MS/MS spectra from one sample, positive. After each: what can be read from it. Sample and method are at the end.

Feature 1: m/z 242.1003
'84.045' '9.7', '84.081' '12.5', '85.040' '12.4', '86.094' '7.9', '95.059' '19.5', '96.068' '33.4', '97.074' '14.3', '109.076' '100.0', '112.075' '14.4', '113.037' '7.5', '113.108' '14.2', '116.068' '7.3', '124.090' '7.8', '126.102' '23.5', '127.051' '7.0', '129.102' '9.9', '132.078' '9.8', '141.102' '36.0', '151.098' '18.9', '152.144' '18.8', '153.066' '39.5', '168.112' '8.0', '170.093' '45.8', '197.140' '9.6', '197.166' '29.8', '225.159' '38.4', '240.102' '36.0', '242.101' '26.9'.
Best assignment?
Composition C9H17NNaO5+; not identified further. This ion alone may not settle the call. Some main peaks are unassigned, so the spectrum may be mixed. Retention 37 s.

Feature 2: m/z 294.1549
'84.046' '10.2', '84.081' '20.8' [C5H10N+], '86.097' '17.3' [C5H12N+], '87.032' '9.2', '88.039' '11.2' [C3H6NO2+], '98.096' '8.9' [C6H12N+], '110.072' '20.5', '112.040' '9.3' [C5H6NO2+], '114.065' '7.8', '120.081' '36.6' [C8H10N+], '127.039' '6.0' [C6H7O3+], '128.108' '16.2' [C7H14NO+], '129.103' '12.6', '130.050' '21.8' [C5H8NO3+], '130.087' '6.4', '132.102' '14.7' [C6H14NO2+], '136.076' '9.1' [C8H10NO+], '140.107' '6.0' [C8H14NO+], '143.058' '8.6', '145.034' '8.8', '156.077' '15.4', '161.069' '24.6', '166.072' '17.4' [C5H12NO5+], '212.128' '27.9' [C11H18NO3+ loss of CH6O4], '230.139' '100.0' [C11H20NO4+ loss of CH2O2 + H2O], '231.141' '16.5', '258.134' '43.2' [C12H20NO5+ loss of 2 H2O], '276.146' '23.8' [C12H22NO6+ loss of H2O].
What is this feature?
Tentatively CC(C)CC(NC(C=O)C(O)C(O)C(O)CO)C(=O)O or a related isomer (C12H23NO7, [M+H]+). Likely class: Carboxylic acids and derivatives. Confidence 0.67. Retention 27 s.
Possible structures for C12H23NO7 [M+H]+ (probability): 43% CC(C)CC(NC(C=O)C(O)C(O)C(O)CO)C(=O)O; 4% CC(C)CC(NCC(=O)C(O)C(O)C(O)CO)C(=O)O; 3% CC(C)(C)C(N)C(=O)OCC(=O)C(O)C(O)C(O)CO; 50% other

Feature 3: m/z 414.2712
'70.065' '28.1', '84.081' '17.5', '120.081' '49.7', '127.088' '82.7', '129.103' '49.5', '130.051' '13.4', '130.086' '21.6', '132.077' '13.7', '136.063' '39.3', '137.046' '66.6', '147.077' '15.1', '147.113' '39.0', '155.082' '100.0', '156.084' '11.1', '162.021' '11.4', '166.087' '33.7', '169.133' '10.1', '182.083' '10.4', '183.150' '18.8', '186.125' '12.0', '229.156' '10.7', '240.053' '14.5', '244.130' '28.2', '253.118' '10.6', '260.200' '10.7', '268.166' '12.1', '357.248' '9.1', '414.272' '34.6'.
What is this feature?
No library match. Candidate ion formulas, none certain: C24H36N3O3+ 0.10. By mass alone: 129.103 C6H13N2O+, 127.088 C6H11N2O+, 84.081 C5H10N+, 70.065 C4H8N+. Retention 29 s.

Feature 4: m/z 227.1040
'70.065' '74.3' [C4H8N+], '84.044' '53.9' [C4H6NO+], '84.082' '7.6' [C5H10N+], '85.046' '5.0', '86.097' '6.4' [C5H12N+], '96.082' '6.7' [C6H10N+], '103.055' '7.3' [C8H7+], '110.071' '52.4', '113.964' '7.7', '114.067' '65.8', '116.071' '17.7', '120.081' '46.4' [C8H10N+], '121.086' '5.9', '122.074' '5.1', '123.053' '5.0' [C6H7N2O+], '125.070' '36.4' [C6H9N2O+], '126.055' '9.0' [C6H8NO2+], '137.046' '5.2', '140.070' '5.2' [C7H10NO2+ loss of C3H5NO2], '142.086' '21.9' [C7H12NO2+ loss of C3H3NO2], '153.102' '5.0' [C8H13N2O+ loss of C2H2O3], '156.078' '11.8', '165.103' '5.6' [C9H13N2O+ loss of CH2O3], '181.099' '100.0', '182.100' '11.8', '183.113' '15.2' [C9H15N2O2+ loss of CO2], '184.043' '5.6', '209.093' '12.9' [C10H13N2O3+ loss of H2O].
Which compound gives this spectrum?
Ion C10H15N2O4+, likely [M+H]+ of C10H14N2O4; structure open. Likely class: Carboxylic acids and derivatives. Confidence 0.78. Retention 36 s.

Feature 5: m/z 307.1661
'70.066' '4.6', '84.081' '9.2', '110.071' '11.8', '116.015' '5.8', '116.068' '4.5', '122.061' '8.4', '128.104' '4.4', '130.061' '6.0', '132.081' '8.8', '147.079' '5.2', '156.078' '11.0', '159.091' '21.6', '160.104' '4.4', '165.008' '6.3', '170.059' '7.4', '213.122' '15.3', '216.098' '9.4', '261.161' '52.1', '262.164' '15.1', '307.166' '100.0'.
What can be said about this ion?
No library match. Candidate ion formulas, none certain: C13H27N2O4S+ 0.36. Precursor loses CH2O2 to 261.161. By mass alone: 116.068 C5H10NO2+, 84.081 C5H10N+, 70.066 C4H8N+. Retention 48 s.

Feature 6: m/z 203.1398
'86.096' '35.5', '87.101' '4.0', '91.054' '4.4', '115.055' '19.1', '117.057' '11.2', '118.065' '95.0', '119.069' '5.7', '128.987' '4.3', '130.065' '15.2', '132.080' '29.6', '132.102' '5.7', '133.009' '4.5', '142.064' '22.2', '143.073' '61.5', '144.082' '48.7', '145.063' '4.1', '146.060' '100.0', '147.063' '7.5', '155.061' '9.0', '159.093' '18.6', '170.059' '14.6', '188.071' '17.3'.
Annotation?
Composition C9H19N2O3+; not identified further. Some main peaks are unassigned, so the spectrum may be mixed. Retention 68 s.

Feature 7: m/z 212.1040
'95.060' '27.9' [C5H7N2+ (piece *Cc1cncn1C)], '96.068' '56.4', '97.075' '7.0', '107.060' '6.9' [C6H7N2+], '109.077' '100.0' [C6H9N2+], '110.077' '5.9', '124.087' '14.0' [C6H10N3+ loss of C3H4O3], '126.104' '7.9', '135.056' '8.7' [C7H7N2O+ loss of C2H7NO2], '153.067' '30.1', '166.098' '8.1' [C8H12N3O+ loss of CH2O2], '168.114' '5.2', '170.093' '7.7', '212.104' '6.1' [precursor].
Identity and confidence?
Likely N-Acetyl-3-methylhistidine, CC(=O)NC(Cc1cncn1C)C(=O)O (C9H13N3O3, [M+H]+). Likely class: Carboxylic acids and derivatives. Confidence 0.78. Retention 14 s.
Possible structures for C9H13N3O3 [M+H]+ (probability): 78% N-Acetyl-3-methylhistidine, CC(=O)NC(Cc1cncn1C)C(=O)O; 3% N-Acetyl-1-methyl-histidine, CC(=O)NC(Cc1cn(C)cn1)C(=O)O; 19% other

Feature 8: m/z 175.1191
'70.066' '100.0' [C4H8N+], '98.058' '4.0' [C5H8NO+ loss of CH7N3O], '116.070' '14.8' [C5H10NO2+ (piece *CCCC(N)C(=O)O)], '130.097' '33.8' [C5H12N3O+ loss of CH3NO], '175.119' '10.3' [precursor].
Identity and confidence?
Likely Arginine, NC(N)=NCCCC(N)C(=O)O (C6H14N4O2, [M+H]+). Likely class: Carboxylic acids and derivatives. Confidence 0.85. Retention 18 s.
Possible structures for C6H14N4O2 [M+H]+ (probability): 85% Arginine, NC(N)=NCCCC(N)C(=O)O; 15% other

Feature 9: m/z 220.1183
'67.054' '7.6' [C5H7+], '70.029' '14.9' [C3H4NO+], '72.046' '5.2' [C3H6NO+], '85.065' '13.2' [C5H9O+], '86.097' '14.2' [C5H12N+], '90.055' '40.2' [C3H8NO2+], '95.049' '28.0' [C6H7O+], '96.081' '15.6' [C6H10N+], '98.024' '50.8' [C4H4NO2+], '99.026' '11.8', '103.054' '6.4' [C8H7+], '112.075' '4.3' [C6H10NO+], '113.060' '8.9' [C6H9O2+], '116.035' '11.1' [C4H6NO3+ (piece *C(=O)NCCC(=O)O)], '116.052' '9.9', '120.081' '30.2' [C8H10N+], '124.076' '100.0' [C7H10NO+ loss of C2H8O4], '125.078' '6.7', '130.065' '33.1' [C9H8N+ loss of H10O5], '132.045' '43.8' [C8H6NO+ loss of CH12O4], '142.087' '27.3' [C7H12NO2+ loss of C2H6O3], '157.076' '13.6', '158.060' '33.2', '160.097' '4.2' [C7H14NO3+ (piece *CNC(=O)C(O)C(C)(C)CO)], '175.087' '7.1', '184.098' '19.2' [C9H14NO3+ loss of 2 H2O], '202.108' '23.8' [C9H16NO4+ loss of H2O], '220.119' '6.4' [precursor].
Which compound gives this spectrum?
Likely pantothenic acid, CC(C)(CO)C(O)C(=O)NCCC(=O)O (C9H17NO5, [M+H]+). Likely class: Organooxygen compounds. Confidence 0.81. Retention 37 s.
Possible structures for C9H17NO5 [M+H]+ (probability): 81% pantothenic acid, CC(C)(CO)C(O)C(=O)NCCC(=O)O; 3% 3-[(3,5-dihydroxy-3-methylpentanoyl)amino]propanoic acid, CC(O)(CCO)CC(=O)NCCC(=O)O; 16% other

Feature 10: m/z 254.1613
'98.060' '7.1' [C5H8NO+], '125.071' '17.5' [C6H9N2O+], '167.118' '23.7' [C9H15N2O+ loss of C2H5N3O], '194.129' '4.1' [C10H16N3O+ loss of CH4N2O], '195.113' '100.0' [C10H15N2O2+ loss of CH5N3], '196.116' '9.9', '254.162' '10.7' [precursor].
What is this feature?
Tentatively Verpacamide A, NC(N)=NCCCC1NC(=O)C2CCCN2C1=O or a related isomer (C11H19N5O2, [M+H]+). Likely class: Carboxylic acids and derivatives. Confidence 0.68. Retention 25 s.
Possible structures for C11H19N5O2 [M+H]+ (probability): 68% Verpacamide A, NC(N)=NCCCC1NC(=O)C2CCCN2C1=O; 32% other

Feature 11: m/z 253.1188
'84.082' '7.3' [C5H10N+], '103.054' '7.2' [C8H7+], '120.080' '100.0' [C8H10N+], '121.086' '13.5', '148.113' '11.6' [C10H14N+], '163.038' '6.8' [C9H7O3+ loss of C3H10N2O], '163.123' '5.9' [C10H15N2+ loss of C2H2O4], '166.086' '12.0' [C9H12NO2+ loss of C3H5NO2], '175.121' '7.2' [C11H15N2+ loss of CH2O4], '195.112' '4.7' [C10H15N2O2+ loss of C2H2O2], '237.160' '5.1'.
Identity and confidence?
Tentatively Ser-phe, NC(CO)C(=O)NC(Cc1ccccc1)C(=O)O or a related isomer (C12H16N2O4, [M+H]+). Likely class: Carboxylic acids and derivatives. Confidence 0.67. Retention 60 s.
Possible structures for C12H16N2O4 [M+H]+ (probability): 39% Ser-phe, NC(CO)C(=O)NC(Cc1ccccc1)C(=O)O; 3% H-Phe-Ser-OH, NC(Cc1ccccc1)C(=O)NC(CO)C(=O)O; 58% other

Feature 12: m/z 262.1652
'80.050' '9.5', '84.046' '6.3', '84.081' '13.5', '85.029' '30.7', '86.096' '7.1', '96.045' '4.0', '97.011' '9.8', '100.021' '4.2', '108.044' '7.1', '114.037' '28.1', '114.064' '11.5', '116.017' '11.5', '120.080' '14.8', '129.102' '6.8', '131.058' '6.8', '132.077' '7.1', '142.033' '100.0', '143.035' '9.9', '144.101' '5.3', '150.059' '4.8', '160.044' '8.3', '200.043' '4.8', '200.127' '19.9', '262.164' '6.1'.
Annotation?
Best ion formula, uncertain: C12H24NO5+. A better scan would help confirm this. Some main peaks are unassigned, so the spectrum may be mixed. Retention 29 s.

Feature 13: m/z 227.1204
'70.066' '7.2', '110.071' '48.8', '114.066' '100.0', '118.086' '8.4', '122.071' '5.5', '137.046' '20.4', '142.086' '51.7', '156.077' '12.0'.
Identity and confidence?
The ion at 114.066 would be the monomer if this is a proton-bound dimer. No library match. Formula: undetermined. By mass alone: 70.066 C4H8N+. Retention 19 s.

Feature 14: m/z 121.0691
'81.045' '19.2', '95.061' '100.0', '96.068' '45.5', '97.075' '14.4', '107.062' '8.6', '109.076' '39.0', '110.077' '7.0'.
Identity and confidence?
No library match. Formula: undetermined. Retention 15 s.

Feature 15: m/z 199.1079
'70.066' '70.9' [C4H8N+], '84.081' '24.0' [C5H10N+], '95.060' '9.3' [C5H7N2+], '97.076' '39.0' [C5H9N2+], '103.056' '13.1', '109.077' '28.9' [C6H9N2+ loss of C3H6O3], '110.070' '22.4', '114.066' '14.1', '120.081' '9.8' [C8H10N+ loss of CH5NO3], '121.076' '7.2' [C7H9N2+ loss of C2H6O3], '123.091' '7.3' [C7H11N2+ loss of C2H4O3], '124.086' '10.4', '125.072' '18.6' [C6H9N2O+ loss of C3H6O2], '135.091' '9.0' [C8H11N2+ loss of CH2O2 + H2O], '137.046' '9.4', '137.071' '9.8' [C7H9N2O+ loss of C2H6O2], '137.107' '17.4' [C8H13N2+ loss of CH2O3], '138.102' '10.6', '138.118' '8.8', '151.122' '11.2', '152.130' '17.9', '153.103' '100.0' [C8H13N2O+ loss of CH2O2], '153.137' '9.0', '166.099' '14.4', '179.119' '8.7', '181.093' '8.0', '181.133' '12.8', '199.108' '16.5' [precursor].
Identity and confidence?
Best ion formula, uncertain: C9H15N2O3+. Confidence 0.65. Retention 28 s.

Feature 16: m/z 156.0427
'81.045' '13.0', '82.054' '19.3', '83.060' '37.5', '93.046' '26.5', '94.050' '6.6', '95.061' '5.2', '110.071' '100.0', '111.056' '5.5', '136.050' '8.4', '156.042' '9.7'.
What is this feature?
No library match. Formula: undetermined. By mass alone: 81.045 C4H5N2+. Retention 16 s.

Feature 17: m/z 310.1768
'70.066' '29.2' [C4H8N+], '84.082' '7.5' [C5H10N+], '98.061' '8.2' [C5H8NO+], '116.071' '14.9' [C5H10NO2+], '123.044' '5.4' [C7H7O2+], '126.056' '7.5' [C6H8NO2+], '136.076' '7.9' [C8H10NO+], '165.054' '5.0' [C9H9O3+], '180.088' '100.0', '183.014' '4.4', '213.124' '58.6' [C10H17N2O3+ loss of C5H7NO], '214.128' '7.5', '215.140' '19.9' [C10H19N2O3+ loss of C5H5NO], '261.159' '5.4', '262.162' '15.1', '308.169' '15.1'.
Identity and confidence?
Tentatively Pro-Pro-Pro, O=C(O)C1CCCN1C(=O)C1CCCN1C(=O)C1CCCN1 or a related isomer (C15H23N3O4, [M+H]+). Likely class: Polypeptides. Confidence 0.65. Retention 46 s.
Possible structures for C15H23N3O4 [M+H]+ (probability): 65% Pro-Pro-Pro, O=C(O)C1CCCN1C(=O)C1CCCN1C(=O)C1CCCN1; 35% other

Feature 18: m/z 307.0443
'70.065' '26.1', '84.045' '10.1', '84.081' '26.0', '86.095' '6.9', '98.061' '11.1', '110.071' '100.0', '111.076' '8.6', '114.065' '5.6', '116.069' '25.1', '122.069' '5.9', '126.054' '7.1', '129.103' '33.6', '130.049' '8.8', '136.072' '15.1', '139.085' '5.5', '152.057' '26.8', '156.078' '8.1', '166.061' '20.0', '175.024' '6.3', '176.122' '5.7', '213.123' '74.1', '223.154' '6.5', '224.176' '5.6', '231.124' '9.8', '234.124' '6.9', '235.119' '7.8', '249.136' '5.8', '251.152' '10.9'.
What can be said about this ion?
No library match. Formula: undetermined. By mass alone: 116.069 C5H10NO2+, 86.095 C5H12N+, 84.081 C5H10N+, 84.045 C4H6NO+, 70.065 C4H8N+. Retention 27 s.

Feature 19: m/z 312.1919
'70.065' '11.5' [C4H8N+], '116.071' '11.0' [C5H10NO2+], '126.056' '4.4', '131.001' '4.3', '142.981' '5.0', '169.135' '5.4', '180.088' '100.0', '181.092' '6.4', '195.114' '4.1', '213.125' '32.4', '214.125' '4.1', '215.138' '21.4' [C10H19N2O3+ loss of C5H7NO], '310.165' '4.4'.
Annotation?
Best ion formula, uncertain: C15H26N3O4+. A better scan would help confirm this. Confidence 0.52. Retention 49 s.
Possible structures for C15H25N3O4 [M+H]+ (probability): 45% Val-pro-pro, CC(C)C(N)C(=O)N1CCCC1C(=O)N1CCCC1C(=O)O; 55% other

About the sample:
Source given for the study: food metagenome
Instrument: maXis
Preparation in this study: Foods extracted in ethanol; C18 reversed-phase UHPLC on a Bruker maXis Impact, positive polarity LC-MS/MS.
Dose: 1x dilution
Material: food
Extract: ethanol
Method: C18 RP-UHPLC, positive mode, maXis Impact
Title: FOOD Project - Plate 1
Accession: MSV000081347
